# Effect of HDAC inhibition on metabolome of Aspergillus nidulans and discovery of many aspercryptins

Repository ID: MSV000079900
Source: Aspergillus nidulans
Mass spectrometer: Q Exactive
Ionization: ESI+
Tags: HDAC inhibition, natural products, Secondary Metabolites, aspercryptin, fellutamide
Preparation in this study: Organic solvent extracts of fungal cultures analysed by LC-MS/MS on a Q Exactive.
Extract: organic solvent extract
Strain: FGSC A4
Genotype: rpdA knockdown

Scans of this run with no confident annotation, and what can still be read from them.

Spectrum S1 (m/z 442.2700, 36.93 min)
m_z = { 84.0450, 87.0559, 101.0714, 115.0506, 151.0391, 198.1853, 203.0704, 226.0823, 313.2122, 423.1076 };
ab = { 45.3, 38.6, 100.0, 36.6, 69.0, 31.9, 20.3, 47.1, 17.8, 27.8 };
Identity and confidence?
Fragments with one fitting formula: 151.0391 C8H7O3+, 115.0506 C4H7N2O2+, 101.0714 C4H9N2O+, 87.0559 C3H7N2O+, 84.0450 C4H6NO+. Ranked ion formulas (unconfirmed): C25H36N3O4+ (87% of fragment height). Top candidate: [M+H]+ of C25H35N3O4. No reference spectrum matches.

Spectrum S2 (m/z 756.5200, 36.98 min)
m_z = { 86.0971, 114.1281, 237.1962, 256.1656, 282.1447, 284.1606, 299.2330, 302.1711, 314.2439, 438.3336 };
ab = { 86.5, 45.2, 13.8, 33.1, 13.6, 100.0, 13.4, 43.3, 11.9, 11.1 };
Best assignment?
Fragments with one fitting formula: 114.1281 C7H16N+, 86.0971 C5H12N+. No formula scored well. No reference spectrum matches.

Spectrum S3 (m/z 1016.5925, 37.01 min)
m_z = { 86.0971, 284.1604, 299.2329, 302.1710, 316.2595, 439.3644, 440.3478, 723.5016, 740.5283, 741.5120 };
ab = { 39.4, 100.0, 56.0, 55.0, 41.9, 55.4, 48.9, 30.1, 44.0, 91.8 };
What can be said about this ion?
Fragments with one fitting formula: 86.0971 C5H12N+. No formula scored well. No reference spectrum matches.

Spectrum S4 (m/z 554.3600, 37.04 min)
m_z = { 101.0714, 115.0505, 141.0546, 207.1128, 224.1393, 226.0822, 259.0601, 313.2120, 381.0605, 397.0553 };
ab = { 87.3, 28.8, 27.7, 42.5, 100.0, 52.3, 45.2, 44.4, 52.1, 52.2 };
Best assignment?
Fragments with one fitting formula: 115.0505 C4H7N2O2+, 101.0714 C4H9N2O+. No formula scored well. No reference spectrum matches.

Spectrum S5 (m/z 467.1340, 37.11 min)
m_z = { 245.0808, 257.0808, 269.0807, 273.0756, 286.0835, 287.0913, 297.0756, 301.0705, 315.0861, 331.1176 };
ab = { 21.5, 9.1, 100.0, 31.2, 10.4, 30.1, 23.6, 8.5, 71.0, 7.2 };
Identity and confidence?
Tentative composition C25H23O9+.

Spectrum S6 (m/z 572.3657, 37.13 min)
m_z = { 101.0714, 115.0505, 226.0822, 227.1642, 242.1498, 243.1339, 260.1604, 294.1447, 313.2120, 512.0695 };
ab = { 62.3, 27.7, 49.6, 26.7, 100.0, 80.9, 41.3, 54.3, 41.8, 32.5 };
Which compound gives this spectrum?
[M+H]+ of C27H49N5O8; a weak lead is CCCCCCCCCC(O)CC(=O)NC(CC(N)=O)C(=O)NC(CCC(N)=O)C(=O)NC(CC(C)C)C(=O)O or something close to it. Class: Carboxylic acids and derivatives. (p = 0.51).
Ranked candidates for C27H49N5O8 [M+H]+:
- 0.11 CCCCCCCCCC(O)CC(=O)NC(CC(N)=O)C(=O)NC(CCC(N)=O)C(=O)NC(CC(C)C)C(=O)O
- 0.07 Fellutamide A, CCCCCCCCCC(O)CC(=O)NC(CC(N)=O)C(=O)NC(C(=O)NC(C=O)CC(C)C)C(O)CC(N)=O
- 0.82 other

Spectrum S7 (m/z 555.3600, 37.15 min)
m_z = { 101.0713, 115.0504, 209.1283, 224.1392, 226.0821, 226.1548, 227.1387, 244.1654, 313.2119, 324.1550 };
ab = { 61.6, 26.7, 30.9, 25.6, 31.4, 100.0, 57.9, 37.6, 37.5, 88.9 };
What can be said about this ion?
Fragments with one fitting formula: 115.0504 C4H7N2O2+, 101.0713 C4H9N2O+. No formula scored well. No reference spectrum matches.

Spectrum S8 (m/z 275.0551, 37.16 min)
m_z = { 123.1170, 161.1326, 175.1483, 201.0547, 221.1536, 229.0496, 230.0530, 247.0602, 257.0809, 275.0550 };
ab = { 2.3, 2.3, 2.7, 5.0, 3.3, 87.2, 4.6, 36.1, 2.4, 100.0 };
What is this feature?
Neutral losses: CO to 247.0602, CH2O2 to 229.0496. C14H11O6+; most likely C14H10O6 as [M+H]+. No structure assigned. (p = 0.87)

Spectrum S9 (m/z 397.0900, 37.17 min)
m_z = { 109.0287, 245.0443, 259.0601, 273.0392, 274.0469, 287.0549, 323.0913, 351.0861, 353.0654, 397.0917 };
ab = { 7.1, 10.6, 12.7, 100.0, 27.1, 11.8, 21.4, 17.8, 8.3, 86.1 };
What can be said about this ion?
Neutral losses: CH2O2 to 351.0861, C2H2O3 to 323.0913. C21H17O8+; most likely C21H16O8 as [M+H]+. No structure assigned.

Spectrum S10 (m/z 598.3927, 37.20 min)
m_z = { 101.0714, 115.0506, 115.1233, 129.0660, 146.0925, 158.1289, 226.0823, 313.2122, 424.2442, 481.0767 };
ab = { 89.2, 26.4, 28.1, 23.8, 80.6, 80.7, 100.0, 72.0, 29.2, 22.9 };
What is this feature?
C28H52N7O7+; most likely C28H51N7O7 as [M+H]+. No structure assigned. (p = 0.80)

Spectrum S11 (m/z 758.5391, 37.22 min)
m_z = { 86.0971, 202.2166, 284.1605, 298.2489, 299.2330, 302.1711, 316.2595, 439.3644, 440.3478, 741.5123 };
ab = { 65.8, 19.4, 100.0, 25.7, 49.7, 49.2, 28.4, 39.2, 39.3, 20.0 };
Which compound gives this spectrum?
[M+H]+ of C37H71N7O9; a weak lead is Aspercryptin A1, CCCCCCCCCCC(CO)NC(=O)C(CC(N)=O)NC(=O)C(CCCCCC)NC(=O)C(NC(=O)C(NC(=O)C(N)CO)C(C)O)C(C)CC or something close to it. Class: Carboxylic acids and derivatives. (p = 0.51).
Ranked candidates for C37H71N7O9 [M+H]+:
- 0.41 Aspercryptin A1, CCCCCCCCCCC(CO)NC(=O)C(CC(N)=O)NC(=O)C(CCCCCC)NC(=O)C(NC(=O)C(NC(=O)C(N)CO)C(C)O)C(C)CC
- 0.59 other

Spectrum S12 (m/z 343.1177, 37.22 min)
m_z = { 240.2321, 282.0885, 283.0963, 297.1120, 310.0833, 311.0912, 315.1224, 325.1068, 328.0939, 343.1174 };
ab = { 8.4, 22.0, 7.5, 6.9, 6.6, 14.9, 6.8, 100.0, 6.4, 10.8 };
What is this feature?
C19H19O6+; most likely C19H18O6 as [M+H]+. No structure assigned.

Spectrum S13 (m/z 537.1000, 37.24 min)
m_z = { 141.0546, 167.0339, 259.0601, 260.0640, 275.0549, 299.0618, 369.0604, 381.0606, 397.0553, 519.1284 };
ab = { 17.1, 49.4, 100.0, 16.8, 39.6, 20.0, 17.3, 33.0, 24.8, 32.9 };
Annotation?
No formula scored well. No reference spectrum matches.

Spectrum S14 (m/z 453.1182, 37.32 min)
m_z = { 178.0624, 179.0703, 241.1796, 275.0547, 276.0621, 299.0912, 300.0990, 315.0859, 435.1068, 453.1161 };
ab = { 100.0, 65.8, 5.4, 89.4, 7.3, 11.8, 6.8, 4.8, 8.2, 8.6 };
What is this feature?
C24H21O9+; most likely C24H20O9 as [M+H]+. No structure assigned. (p = 0.88)

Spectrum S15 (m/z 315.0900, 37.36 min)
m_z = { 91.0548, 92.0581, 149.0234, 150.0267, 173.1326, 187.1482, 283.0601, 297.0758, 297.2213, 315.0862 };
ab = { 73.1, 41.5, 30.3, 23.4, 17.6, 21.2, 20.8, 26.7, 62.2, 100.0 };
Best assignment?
Fragments with one fitting formula: 173.1326 C13H17+, 149.0234 C8H5O3+, 91.0548 C7H7+. No formula scored well. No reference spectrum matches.

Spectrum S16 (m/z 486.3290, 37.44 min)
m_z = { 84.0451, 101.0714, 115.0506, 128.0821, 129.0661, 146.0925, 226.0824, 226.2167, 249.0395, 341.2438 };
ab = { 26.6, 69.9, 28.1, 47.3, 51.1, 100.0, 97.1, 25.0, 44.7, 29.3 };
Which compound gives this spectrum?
Fragments with one fitting formula: 146.0925 C5H12N3O2+, 129.0661 C5H9N2O2+, 128.0821 C5H10N3O+, 115.0506 C4H7N2O2+, 101.0714 C4H9N2O+, 84.0451 C4H6NO+. No formula scored well. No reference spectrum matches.

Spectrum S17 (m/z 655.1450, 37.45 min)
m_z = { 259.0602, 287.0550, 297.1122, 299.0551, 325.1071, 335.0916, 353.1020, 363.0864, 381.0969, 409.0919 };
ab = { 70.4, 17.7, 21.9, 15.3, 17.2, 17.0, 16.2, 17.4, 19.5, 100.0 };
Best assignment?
Tentative composition C35H27O13+. (p = 0.65)

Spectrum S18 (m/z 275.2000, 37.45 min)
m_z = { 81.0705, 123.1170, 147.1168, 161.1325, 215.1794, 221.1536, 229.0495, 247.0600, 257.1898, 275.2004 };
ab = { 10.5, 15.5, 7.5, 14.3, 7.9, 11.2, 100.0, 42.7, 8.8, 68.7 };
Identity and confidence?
Fragments with one fitting formula: 161.1325 C12H17+, 147.1168 C11H15+, 123.1170 C9H15+, 81.0705 C6H9+. No formula scored well. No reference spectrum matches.

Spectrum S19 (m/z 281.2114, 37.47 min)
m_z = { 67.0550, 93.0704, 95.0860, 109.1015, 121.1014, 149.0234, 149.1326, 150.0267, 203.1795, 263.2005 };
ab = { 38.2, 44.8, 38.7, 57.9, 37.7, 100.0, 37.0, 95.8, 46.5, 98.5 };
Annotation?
Neutral losses: H2O to 263.2005. C17H29O3+; most likely C17H28O3 as [M+H]+. No structure assigned. (p = 0.78)

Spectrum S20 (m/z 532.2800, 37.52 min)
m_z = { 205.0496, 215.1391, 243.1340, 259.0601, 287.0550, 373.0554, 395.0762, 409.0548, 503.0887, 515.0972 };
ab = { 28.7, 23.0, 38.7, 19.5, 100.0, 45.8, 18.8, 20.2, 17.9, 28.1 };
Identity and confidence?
No formula scored well. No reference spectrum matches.

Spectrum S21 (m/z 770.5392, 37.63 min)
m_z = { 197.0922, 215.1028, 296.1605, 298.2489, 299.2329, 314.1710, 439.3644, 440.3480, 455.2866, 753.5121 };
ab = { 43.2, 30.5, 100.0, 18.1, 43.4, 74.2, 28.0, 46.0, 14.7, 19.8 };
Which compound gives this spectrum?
No formula scored well. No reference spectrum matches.

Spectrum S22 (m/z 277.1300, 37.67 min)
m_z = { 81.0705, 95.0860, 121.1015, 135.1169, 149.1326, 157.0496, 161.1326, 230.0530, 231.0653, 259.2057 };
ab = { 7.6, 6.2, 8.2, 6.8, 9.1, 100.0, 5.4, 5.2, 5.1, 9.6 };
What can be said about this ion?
Fragments with one fitting formula: 161.1326 C12H17+, 135.1169 C10H15+, 121.1015 C9H13+, 95.0860 C7H11+, 81.0705 C6H9+. No formula scored well. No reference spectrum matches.

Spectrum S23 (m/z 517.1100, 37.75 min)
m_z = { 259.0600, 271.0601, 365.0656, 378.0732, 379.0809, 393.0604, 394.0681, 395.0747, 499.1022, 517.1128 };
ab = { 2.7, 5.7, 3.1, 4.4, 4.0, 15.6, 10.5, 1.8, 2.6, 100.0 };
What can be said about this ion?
Ranked ion formulas (unconfirmed): C26H22NaO10+ (97% of fragment height). Top candidate: [M+Na]+ of C26H22O10. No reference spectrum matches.

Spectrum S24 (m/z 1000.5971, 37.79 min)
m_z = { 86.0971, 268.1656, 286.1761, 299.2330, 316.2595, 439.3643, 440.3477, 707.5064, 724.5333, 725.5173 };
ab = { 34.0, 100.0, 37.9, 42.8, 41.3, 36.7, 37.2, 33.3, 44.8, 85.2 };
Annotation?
Fragments with one fitting formula: 86.0971 C5H12N+. No formula scored well. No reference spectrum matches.

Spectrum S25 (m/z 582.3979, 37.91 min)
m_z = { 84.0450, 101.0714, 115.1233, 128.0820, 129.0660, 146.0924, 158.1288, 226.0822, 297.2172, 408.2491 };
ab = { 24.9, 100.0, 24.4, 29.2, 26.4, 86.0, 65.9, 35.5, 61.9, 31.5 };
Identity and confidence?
Fragments with one fitting formula: 158.1288 C7H16N3O+, 146.0924 C5H12N3O2+, 129.0660 C5H9N2O2+, 128.0820 C5H10N3O+, 115.1233 C6H15N2+, 101.0714 C4H9N2O+, 84.0450 C4H6NO+. No formula scored well. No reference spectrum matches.

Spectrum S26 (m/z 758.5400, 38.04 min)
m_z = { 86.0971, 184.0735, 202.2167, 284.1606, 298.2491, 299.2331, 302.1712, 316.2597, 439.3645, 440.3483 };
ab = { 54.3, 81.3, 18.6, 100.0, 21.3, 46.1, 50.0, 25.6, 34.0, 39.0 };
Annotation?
Fragments with one fitting formula: 86.0971 C5H12N+. No formula scored well. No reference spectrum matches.

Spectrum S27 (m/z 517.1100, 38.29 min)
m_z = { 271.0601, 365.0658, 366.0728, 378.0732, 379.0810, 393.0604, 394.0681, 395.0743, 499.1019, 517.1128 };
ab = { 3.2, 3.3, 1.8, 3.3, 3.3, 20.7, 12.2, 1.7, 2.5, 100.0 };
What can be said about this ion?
Neutral losses: H2O to 499.1019. Ranked ion formulas (unconfirmed): C21H26O13P+ (93% of fragment height); C26H22NaO10+ (93% of fragment height); C15H27N4O12P2+ (94% of fragment height). Top candidate: [M+H]+ of C21H25O13P. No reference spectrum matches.

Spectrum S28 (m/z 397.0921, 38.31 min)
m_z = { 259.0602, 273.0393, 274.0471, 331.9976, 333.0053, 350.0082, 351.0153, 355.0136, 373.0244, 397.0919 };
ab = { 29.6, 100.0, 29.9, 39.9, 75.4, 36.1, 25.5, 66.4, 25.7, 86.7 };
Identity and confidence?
Tentative composition C21H17O8+.

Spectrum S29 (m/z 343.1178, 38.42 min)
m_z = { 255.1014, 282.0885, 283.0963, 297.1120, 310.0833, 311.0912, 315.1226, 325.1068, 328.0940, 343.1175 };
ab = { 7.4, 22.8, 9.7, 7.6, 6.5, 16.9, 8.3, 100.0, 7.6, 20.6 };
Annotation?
C19H19O6+; most likely C19H18O6 as [M+H]+. No structure assigned.

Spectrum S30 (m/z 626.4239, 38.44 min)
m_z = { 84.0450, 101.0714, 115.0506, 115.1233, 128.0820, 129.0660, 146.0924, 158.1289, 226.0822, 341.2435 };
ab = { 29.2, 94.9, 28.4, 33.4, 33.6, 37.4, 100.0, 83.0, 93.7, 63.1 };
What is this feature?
Fragments with one fitting formula: 158.1289 C7H16N3O+, 146.0924 C5H12N3O2+, 129.0660 C5H9N2O2+, 128.0820 C5H10N3O+, 115.1233 C6H15N2+, 115.0506 C4H7N2O2+, 101.0714 C4H9N2O+, 84.0450 C4H6NO+. No formula scored well. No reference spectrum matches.
